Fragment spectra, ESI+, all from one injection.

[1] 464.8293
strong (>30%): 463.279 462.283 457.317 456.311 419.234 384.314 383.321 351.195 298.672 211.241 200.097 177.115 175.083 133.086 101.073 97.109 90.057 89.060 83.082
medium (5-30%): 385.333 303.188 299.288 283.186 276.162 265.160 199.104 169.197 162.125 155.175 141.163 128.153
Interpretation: By mass alone: 169.197 C12H25+, 141.163 C10H21+, 89.060 C4H9O2+. Possible markers: 89.060 (polyethylene glycol unit). No confident formula. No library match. Observed at 7.5 min.

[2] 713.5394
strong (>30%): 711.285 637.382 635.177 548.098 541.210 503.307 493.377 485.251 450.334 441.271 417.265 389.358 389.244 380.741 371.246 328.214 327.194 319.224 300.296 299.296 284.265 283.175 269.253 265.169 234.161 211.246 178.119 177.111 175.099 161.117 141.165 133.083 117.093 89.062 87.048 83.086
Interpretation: Tentative composition C37H77O12+. A better scan would help confirm this. Observed at 7.5 min.

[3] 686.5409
strong (>30%): 686.543 [precursor]
medium (5-30%): 670.520 669.517 [C35H73O11+ loss of NH3] 177.116 133.085 [C6H13O3+] 127.144
weak (<5%): 684.459 623.347 590.429 570.795 519.431 495.278 478.248 389.192 371.257 [C24H35O3+] 349.160 343.328 327.197 [C21H27O3+] 323.228 297.163 283.178 235.143 221.229 [C16H29+] 221.139 [C10H21O5+] 211.238 203.126 [C10H19O4+] 191.860 178.137 154.159 [C10H20N+] 134.070 125.132 [C9H17+] 117.089 [C6H13O2+] 113.132 [C8H17+] 103.039 [C4H7O3+] 89.063 85.100 [C6H13+]
Interpretation: Tentative composition C35H76NO11+. Observed at 7.6 min.

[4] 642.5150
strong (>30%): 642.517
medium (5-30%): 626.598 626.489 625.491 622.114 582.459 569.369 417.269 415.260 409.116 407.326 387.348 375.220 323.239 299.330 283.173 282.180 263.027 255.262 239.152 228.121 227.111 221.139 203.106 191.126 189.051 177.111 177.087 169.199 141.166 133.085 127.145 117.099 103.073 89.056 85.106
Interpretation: Tentative composition C33H72NO10+. Observed at 7.6 min.

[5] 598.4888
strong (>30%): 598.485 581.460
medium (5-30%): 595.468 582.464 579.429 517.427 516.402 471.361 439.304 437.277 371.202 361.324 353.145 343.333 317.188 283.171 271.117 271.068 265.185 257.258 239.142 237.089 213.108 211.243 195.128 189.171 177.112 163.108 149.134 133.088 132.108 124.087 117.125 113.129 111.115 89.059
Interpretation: Tentative composition C31H68NO9+. Observed at 7.6 min.

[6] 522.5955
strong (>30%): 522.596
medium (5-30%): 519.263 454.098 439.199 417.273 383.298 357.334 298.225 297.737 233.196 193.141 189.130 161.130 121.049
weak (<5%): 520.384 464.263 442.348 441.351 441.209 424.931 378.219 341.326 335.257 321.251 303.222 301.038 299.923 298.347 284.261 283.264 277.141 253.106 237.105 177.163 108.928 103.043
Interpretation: Tentative composition C36H76N+. A better scan would help confirm this. Observed at 7.6 min.

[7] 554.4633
strong (>30%): 554.464 [precursor] 537.436 [C29H61O8+ loss of NH3]
medium (5-30%): 538.440 472.371 471.369 343.323 327.204 [C14H31O8+] 299.299 285.016 283.174 [C12H27O7+] 221.140 177.113 133.085 89.056
weak (<5%): 551.464 539.450 537.566 488.265 473.378 372.110 371.108 356.092 299.079 298.327 255.266 [C17H35O+] 233.059 227.165 [C13H23O3+] 211.239 209.225 [C15H29+] 141.170 139.151 132.102 127.150 [C9H19+] 125.132 [C9H17+] 99.119 [C7H15+] 97.099 [C7H13+]
Interpretation: [M+NH4]+ of C29H60O8; a weak lead is CCCCCCCCCCCCCCCOCCOCCOCCOCCOCCOCCOCCO or something close to it. Class: Organooxygen compounds. Observed at 7.6 min.
Structure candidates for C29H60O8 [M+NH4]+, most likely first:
  CCCCCCCCCCCCCCCOCCOCCOCCOCCOCCOCCOCCO (0.62)
  other (0.38)

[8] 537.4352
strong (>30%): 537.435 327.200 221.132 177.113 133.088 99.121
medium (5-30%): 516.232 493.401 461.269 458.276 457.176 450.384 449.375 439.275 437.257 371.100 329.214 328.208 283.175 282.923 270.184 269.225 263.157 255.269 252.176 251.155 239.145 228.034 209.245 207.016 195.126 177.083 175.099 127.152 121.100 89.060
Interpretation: Ion formula C29H61O8+; adduct and structure open. A better scan would help confirm this. Much of the strong signal is not assigned to this ion. Observed at 7.6 min.

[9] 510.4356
strong (>30%): 510.438 [precursor] 493.411 [C27H57O7+ loss of NH3]
medium (5-30%): 495.418 494.412 493.467 492.127 430.335 428.340 427.340 383.302 299.299 299.261 287.335 283.174 [C12H27O7+] 255.277 211.231 195.117 178.084 177.113 175.078 167.110 141.170 133.088 89.061 85.102 [C6H13+]
weak (<5%): 491.293 429.345 428.799 261.250 255.256 221.143 205.192 161.115 133.039 117.092 [C6H13O2+] 109.103 [C8H13+]
Interpretation: [M+NH4]+ of C27H56O7; a weak lead is CCCCCCCCCCCCCCCOCCOCCOCCOCCOCCOCCO or something close to it. Class: Organooxygen compounds. A better scan would help confirm this. Observed at 7.7 min.
Structure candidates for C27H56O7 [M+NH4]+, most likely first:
  CCCCCCCCCCCCCCCOCCOCCOCCOCCOCCOCCO (0.57)
  other (0.43)

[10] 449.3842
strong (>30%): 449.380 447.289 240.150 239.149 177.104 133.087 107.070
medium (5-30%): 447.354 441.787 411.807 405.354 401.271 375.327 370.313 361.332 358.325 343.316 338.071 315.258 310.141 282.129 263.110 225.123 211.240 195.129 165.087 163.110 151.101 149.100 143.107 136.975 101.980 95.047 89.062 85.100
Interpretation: Ion formula C25H53O6+; adduct and structure open. A better scan would help confirm this. Observed at 7.7 min.

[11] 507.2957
strong (>30%): 427.339 [C23H48NaO5+ loss of SO3]
medium (5-30%): 507.299 [precursor] 505.348 504.512 493.409 482.337 462.291 459.247 441.423 429.344 429.273 428.399 428.340 428.250 427.445 426.464 407.382 387.916 382.970 371.253 343.309 299.306 283.268 283.181 256.938 253.160 215.174 215.101 177.111 [C8H17O4+] 158.963 157.126 151.111 133.085 [C6H13O3+]
weak (<5%): 497.318 427.064 188.121
Interpretation: Tentative composition C23H48NaO8S+. The call may need more than this one scan. Observed at 7.7 min.
Structure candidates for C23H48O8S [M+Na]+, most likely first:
  CCCCCCCCCCCCCCCOCCOCCOCCOCCOS(=O)(=O)O (0.33)
  other (0.67)

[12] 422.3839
strong (>30%): 405.359 [C23H49O5+ loss of NH3]
medium (5-30%): 420.256 406.358 405.314 405.278 405.250 402.054 383.111 375.000 370.137 366.823 361.041 329.322 319.313 293.177 255.125 254.191 235.171 223.122 219.207 212.937 211.232 205.080 202.071 201.992 195.124 [C8H19O5+] 184.893 173.151 170.981 133.085 99.115 89.065 83.086 [C6H11+]
weak (<5%): 407.366 405.170 364.698
Interpretation: Tentative composition C23H52NO5+. A better scan would help confirm this. Observed at 7.7 min.
Structure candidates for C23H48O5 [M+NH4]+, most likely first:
  2-[2-[2-(2-pentadecoxyethoxy)ethoxy]ethoxy]ethanol, CCCCCCCCCCCCCCCOCCOCCOCCOCCO (0.29)
  other (0.71)

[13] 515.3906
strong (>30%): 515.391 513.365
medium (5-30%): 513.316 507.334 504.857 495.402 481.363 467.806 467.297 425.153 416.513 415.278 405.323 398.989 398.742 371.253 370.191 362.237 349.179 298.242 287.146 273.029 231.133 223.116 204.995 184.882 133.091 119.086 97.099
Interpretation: Ion formula C27H56NaO7+; adduct and structure open. This ion alone may not settle the call. Much of the strong signal is not assigned to this ion. Observed at 7.7 min.

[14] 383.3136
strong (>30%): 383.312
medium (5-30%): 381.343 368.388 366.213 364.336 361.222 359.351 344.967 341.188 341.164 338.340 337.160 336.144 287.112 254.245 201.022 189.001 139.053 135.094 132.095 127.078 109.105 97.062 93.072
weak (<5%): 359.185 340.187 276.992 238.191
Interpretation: Tentative composition C21H44NaO4+. This ion alone may not settle the call. Observed at 7.8 min.

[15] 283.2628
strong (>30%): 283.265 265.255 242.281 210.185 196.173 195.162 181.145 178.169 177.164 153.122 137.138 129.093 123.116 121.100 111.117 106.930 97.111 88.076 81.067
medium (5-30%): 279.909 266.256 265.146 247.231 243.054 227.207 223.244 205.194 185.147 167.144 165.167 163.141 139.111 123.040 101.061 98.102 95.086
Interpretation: Ion formula C18H35O2+; adduct and structure open. Much of the strong signal is not assigned to this ion. Observed at 7.8 min.

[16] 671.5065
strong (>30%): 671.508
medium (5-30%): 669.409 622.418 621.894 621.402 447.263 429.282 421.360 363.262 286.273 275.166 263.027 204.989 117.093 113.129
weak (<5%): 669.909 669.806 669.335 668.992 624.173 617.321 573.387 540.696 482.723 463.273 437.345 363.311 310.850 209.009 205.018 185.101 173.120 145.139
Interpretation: Tentative composition C36H72NaO9+. This ion alone may not settle the call. Observed at 7.8 min.

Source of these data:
Sample origin: Homo sapiens
Mass spectrometer: maXis
Time: Week 8
Material: skin swab, armpit
Method: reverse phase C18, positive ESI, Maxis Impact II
Clinical group: healthy
Title: Lululemon clothes study
Keywords: clothes, beauty
Accession: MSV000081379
